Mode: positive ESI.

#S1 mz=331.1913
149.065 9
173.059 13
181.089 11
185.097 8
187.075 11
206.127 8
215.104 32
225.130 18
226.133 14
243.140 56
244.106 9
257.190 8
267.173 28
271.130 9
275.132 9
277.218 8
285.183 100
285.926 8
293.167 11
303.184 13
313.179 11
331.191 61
Precursor loses H2O to 313.179, CH2O2 to 285.183, CH2O2 + H2O to 267.173. Likely formula C20H26O4 ([M+H]+, ion C20H27O4+). Likely class: Prenol lipids. It comes off at 3.6 min.
Ranked candidates for C20H26O4 [M+H]+: Carnosol, CC(C)c1cc2c(c(O)c1O)C13CCCC(C)(C)C1CC2OC3=O: 0.26 | CC(C)c1cc(O)c2c(c1O)C1CC3C(C)(C)CCCC23C(=O)O1: 0.07 | none of these: 0.67

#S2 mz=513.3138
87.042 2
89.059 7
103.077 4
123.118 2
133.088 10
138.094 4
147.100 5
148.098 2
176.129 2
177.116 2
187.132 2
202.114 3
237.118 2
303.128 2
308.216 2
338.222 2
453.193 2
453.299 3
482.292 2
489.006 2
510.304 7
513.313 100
Fragments with one fitting formula: 123.118 C9H15+, 89.059 C4H9O2+, 87.042 C4H7O2+. It comes off at 3.7 min.

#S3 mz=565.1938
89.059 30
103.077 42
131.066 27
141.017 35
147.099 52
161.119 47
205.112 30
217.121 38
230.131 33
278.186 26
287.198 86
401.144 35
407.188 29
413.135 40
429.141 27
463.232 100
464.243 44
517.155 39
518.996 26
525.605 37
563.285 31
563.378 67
Fragments with one fitting formula: 103.077 C5H11O2+, 89.059 C4H9O2+. It comes off at 3.8 min.

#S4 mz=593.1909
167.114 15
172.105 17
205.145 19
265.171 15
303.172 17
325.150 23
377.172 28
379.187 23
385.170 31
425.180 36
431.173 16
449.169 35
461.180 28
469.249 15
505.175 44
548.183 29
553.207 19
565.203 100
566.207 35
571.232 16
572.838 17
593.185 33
No annotation. It comes off at 3.8 min.

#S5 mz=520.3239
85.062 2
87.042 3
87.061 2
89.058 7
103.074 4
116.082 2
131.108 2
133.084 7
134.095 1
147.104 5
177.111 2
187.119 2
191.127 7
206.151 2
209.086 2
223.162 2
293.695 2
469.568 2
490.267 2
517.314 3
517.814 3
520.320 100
Fragments with one fitting formula: 131.108 C7H15O2+, 89.058 C4H9O2+. It comes off at 3.8 min.

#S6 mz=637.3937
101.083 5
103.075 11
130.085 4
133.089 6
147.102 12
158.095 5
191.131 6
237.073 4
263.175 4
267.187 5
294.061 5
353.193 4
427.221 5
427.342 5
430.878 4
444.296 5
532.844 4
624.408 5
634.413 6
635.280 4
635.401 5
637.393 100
Ion formula probably C30H62KO11+. Another ion of the same compound would help confirm this. It comes off at 3.9 min.

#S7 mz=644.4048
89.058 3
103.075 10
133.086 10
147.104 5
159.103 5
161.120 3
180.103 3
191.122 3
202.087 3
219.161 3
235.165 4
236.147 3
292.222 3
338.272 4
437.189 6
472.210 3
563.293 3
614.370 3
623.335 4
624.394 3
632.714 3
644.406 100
Precursor loses HF to 624.394. Fragments with one fitting formula: 89.058 C4H9O2+. It comes off at 4.1 min.

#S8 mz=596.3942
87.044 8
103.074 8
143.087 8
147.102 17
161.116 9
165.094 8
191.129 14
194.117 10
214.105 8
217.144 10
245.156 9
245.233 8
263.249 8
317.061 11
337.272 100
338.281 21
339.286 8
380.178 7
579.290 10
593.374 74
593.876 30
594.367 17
Fragments with one fitting formula: 87.044 C4H7O2+. It comes off at 4.2 min.

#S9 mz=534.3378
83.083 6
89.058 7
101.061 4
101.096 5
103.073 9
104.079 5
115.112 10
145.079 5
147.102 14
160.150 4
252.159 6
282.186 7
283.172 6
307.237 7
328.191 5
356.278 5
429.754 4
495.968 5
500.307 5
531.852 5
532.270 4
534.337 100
Fragments with one fitting formula: 115.112 C7H15O+, 89.058 C4H9O2+. It comes off at 4.3 min.

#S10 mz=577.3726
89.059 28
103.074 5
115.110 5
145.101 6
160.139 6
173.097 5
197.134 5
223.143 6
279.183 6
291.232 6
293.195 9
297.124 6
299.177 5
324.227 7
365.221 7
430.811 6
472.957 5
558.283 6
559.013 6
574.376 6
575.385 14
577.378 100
Fragments with one fitting formula: 89.059 C4H9O2+. It comes off at 4.8 min.

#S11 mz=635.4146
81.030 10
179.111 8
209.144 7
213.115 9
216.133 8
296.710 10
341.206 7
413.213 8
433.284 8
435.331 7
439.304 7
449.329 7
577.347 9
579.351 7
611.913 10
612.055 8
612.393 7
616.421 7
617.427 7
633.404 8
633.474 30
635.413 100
Precursor loses C4H8 to 579.351. It comes off at 5.0 min.

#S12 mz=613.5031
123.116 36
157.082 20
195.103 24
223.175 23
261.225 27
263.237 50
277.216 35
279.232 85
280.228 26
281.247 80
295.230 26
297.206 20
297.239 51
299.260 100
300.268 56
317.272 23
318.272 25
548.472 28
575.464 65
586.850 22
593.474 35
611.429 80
Ion formula probably C36H69O7+. It comes off at 5.3 min.

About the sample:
Species: Homo sapiens
MS platform: maXis
Dataset: DrugMetabolism
Tags: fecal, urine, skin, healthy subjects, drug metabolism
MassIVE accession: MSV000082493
